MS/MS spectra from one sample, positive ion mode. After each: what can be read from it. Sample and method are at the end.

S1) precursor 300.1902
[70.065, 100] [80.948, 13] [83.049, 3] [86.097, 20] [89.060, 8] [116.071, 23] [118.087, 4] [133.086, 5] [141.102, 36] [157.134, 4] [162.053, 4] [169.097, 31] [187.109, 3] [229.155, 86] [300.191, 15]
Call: Ion C14H26N3O4+, likely [M+H]+ of C14H25N3O4; structure open. (p = 0.76). It comes off at 1.1 min.
Ranked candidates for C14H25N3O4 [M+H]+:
- 8% Ala-Pro-Ile, CCC(C)C(NC(=O)C1CCCN1C(=O)C(C)N)C(=O)O
- 6% Ala-Pro-Leu, CC(C)CC(NC(=O)C1CCCN1C(=O)C(C)N)C(=O)O
- 86% not listed
Assigned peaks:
- 300.191 = C14H26N3O4+ (precursor)
- 229.155 = C11H21N2O3+ (loss of C3H5NO)
- 169.097 = C8H13N2O2+
- 157.134 = C8H17N2O+
- 141.102 = C7H13N2O+
- 116.071 = C5H10NO2+
- 86.097 = C5H12N+
- 70.065 = C4H8N+

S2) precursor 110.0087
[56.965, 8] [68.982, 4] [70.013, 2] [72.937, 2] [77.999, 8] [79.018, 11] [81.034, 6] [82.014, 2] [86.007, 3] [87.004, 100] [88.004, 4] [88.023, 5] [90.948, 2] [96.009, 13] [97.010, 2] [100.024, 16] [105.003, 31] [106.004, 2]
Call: Reads as magnesium adduct ion (MgC3H4NO2+). (p = 0.94). It comes off at 1.1 min.

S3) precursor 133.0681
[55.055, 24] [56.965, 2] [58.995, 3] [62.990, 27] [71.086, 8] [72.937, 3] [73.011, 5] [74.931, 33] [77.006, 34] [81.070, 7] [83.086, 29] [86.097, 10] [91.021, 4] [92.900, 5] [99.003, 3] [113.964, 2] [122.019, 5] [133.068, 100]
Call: Neutral losses: C3H6 to 91.021, C4H8 to 77.006. By mass alone: 83.086 C6H11+, 71.086 C5H11+, 55.055 C4H7+. It comes off at 1.1 min.

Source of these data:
Source given for the study: environmental samples
Acquired on: Q Exactive
Preparation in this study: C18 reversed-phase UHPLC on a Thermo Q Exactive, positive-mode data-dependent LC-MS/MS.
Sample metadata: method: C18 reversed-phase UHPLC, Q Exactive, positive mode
Data set: EMP 500 Metabolomics
Repository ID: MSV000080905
